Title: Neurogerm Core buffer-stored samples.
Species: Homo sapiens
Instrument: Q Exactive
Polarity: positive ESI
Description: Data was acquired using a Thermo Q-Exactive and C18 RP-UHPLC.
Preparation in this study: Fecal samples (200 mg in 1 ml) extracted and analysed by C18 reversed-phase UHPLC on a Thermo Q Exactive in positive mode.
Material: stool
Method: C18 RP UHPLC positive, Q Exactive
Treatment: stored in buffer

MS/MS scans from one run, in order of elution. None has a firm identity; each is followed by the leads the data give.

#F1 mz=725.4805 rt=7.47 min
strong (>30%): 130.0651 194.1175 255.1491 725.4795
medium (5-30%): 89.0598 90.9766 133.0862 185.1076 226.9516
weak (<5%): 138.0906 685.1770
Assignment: Fragments with one fitting formula: 133.0862 C6H13O3+, 130.0651 C9H8N+, 89.0598 C4H9O2+.

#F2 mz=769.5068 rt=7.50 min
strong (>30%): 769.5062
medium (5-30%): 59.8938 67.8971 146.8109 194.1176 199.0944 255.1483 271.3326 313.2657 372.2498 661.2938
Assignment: Best ion formula, uncertain: C40H74NaO12+. Another ion of the same compound would help confirm this.

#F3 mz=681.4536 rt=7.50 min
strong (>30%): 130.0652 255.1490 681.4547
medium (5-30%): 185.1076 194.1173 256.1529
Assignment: Composition C36H66NaO10+; not identified further. Another ion of the same compound would help confirm this. Much of the strong signal is not assigned to this ion.

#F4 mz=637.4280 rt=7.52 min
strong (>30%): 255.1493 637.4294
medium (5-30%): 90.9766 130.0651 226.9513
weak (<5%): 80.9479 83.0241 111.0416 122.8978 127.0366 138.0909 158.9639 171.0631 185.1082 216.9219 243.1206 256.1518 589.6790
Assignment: Composition C34H62NaO9+; not identified further. Another ion of the same compound would help confirm this.

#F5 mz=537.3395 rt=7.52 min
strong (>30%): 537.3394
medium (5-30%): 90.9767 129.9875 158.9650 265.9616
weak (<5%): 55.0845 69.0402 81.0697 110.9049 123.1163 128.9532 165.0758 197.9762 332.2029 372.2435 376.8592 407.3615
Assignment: Composition C28H50NaO8+; not identified further. Another ion of the same compound would help confirm this.

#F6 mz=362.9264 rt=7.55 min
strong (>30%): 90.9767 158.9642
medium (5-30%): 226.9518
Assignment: Probably not a sample metabolite as such: salt cluster ion, C5H5O10Na6+. Estimated probability 0.94.

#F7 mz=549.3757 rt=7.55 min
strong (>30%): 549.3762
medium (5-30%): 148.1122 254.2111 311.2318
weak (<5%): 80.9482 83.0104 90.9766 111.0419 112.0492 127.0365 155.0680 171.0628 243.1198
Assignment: Composition C30H54NaO7+; not identified further. Another ion of the same compound would help confirm this.

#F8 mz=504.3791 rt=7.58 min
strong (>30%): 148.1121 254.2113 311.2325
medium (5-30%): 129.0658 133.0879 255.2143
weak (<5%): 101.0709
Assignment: Fragments with one fitting formula: 148.1121 C10H14N+, 129.0658 C5H9N2O2+. Ranked ion formulas (unconfirmed): C29H50N3O4+ (score 0.31, explains 80%).

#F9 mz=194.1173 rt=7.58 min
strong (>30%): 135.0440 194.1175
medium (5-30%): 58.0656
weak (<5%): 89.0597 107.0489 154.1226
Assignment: [M]+ of C11H16NO2; best candidate, uncertain: (4-carboxyphenyl)methyl-trimethylazanium, C[N+](C)(C)Cc1ccc(C(=O)O)cc1. Estimated probability 0.57.
Peak formulas, by exact mass: 194.1175: C11H16NO2+ precursor; 135.0440: C8H7O2+ (C3H9N lost); 107.0489: C7H7O+ (C4H9NO lost); 58.0656: C3H8N+
Chance of each structure for C11H16NO2 [M]+: (4-carboxyphenyl)methyl-trimethylazanium, C[N+](C)(C)Cc1ccc(C(=O)O)cc1 (0.57); (3-carboxyphenyl)methyl-trimethylazanium, C[N+](C)(C)Cc1cccc(C(=O)O)c1 (0.06); other (0.37)

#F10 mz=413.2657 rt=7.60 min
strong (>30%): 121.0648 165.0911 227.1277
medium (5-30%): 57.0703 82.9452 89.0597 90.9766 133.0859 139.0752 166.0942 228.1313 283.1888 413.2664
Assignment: [M+Na]+ of C24H38O4; a weak lead is Diisooctyl phthalate, CC(C)CCCCCOC(=O)c1ccccc1C(=O)OCCCCCC(C)C or something close to it. This scan alone may not settle the call. Estimated probability 0.60.
Peak formulas, by exact mass: 413.2664: C24H38NaO4+ precursor; 283.1888: C14H28NaO4+; 227.1277: C12H19O4+; 165.0911: C10H13O2+; 139.0752: C8H11O2+; 121.0648: C8H9O+; 57.0703: C4H9+
Chance of each structure for C24H38O4 [M+Na]+: Dioctyl Phthalate, CCCCCCCCOC(=O)c1ccccc1C(=O)OCCCCCCCC (0.30); Diisooctyl phthalate, CC(C)CCCCCOC(=O)c1ccccc1C(=O)OCCCCCC(C)C (0.07); CCCCCCC(C)OC(=O)c1ccccc1C(=O)OC(C)CCCCCC (0.03); other (0.60)

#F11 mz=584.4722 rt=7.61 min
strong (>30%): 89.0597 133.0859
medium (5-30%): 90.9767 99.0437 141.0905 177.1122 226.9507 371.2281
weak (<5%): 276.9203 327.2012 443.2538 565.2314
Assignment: [M+NH4]+ of C30H62O9; a weak lead is CCCCCCCCCCCCCCOCCOCCOCCOCCOCCOCCOCCOCCO or something close to it. Likely class: Organooxygen compounds. Estimated probability 0.58.
Peak formulas, by exact mass: 371.2281: C16H35O9+; 327.2012: C14H31O8+; 177.1122: C8H17O4+; 141.0905: C8H13O2+; 133.0859: C6H13O3+; 99.0437: C5H7O2+; 89.0597: C4H9O2+
Chance of each structure for C30H62O9 [M+NH4]+: CCCCCCCCCCCCCCOCCOCCOCCOCCOCCOCCOCCOCCO (0.58); other (0.42)

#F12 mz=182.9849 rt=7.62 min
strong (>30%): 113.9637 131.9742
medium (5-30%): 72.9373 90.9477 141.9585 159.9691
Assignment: Reads as inorganic or metal-containing ion. Estimated probability 0.80.

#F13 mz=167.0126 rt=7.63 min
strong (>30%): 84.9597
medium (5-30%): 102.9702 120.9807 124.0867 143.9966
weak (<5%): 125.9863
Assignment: Reads as inorganic or metal-containing ion. Estimated probability 0.80.

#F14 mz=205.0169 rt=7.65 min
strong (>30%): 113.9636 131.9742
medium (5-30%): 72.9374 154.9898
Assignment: Reads as inorganic or metal-containing ion. Estimated probability 0.80.

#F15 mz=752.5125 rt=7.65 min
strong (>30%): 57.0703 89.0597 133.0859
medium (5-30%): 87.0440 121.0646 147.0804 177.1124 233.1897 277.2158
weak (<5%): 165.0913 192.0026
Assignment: Likely CC(C)(C)CC(C)(C)c1ccc(OCCOCCOCCOCCOCCOCCOCCOCCOCCOCCOCCOCCO)cc1 (C38H70O13, [M+NH4]+). Likely class: Benzene and substituted derivatives. Estimated probability 0.74.
Peak formulas, by exact mass: 277.2158: C18H29O2+; 233.1897: C16H25O+; 177.1124: C8H17O4+; 165.0913: C10H13O2+; 147.0804: C10H11O+; 133.0859: C6H13O3+; 121.0646: C8H9O+; 89.0597: C4H9O2+; 87.0440: C4H7O2+; 57.0703: C4H9+
Chance of each structure for C38H70O13 [M+NH4]+: CC(C)(C)CC(C)(C)c1ccc(OCCOCCOCCOCCOCCOCCOCCOCCOCCOCCOCCOCCO)cc1 (0.74); CCCCCCCCc1ccc(OCCOCCOCCOCCOCCOCCOCCOCCOCCOCCOCCOCCO)cc1 (0.04); other (0.22)
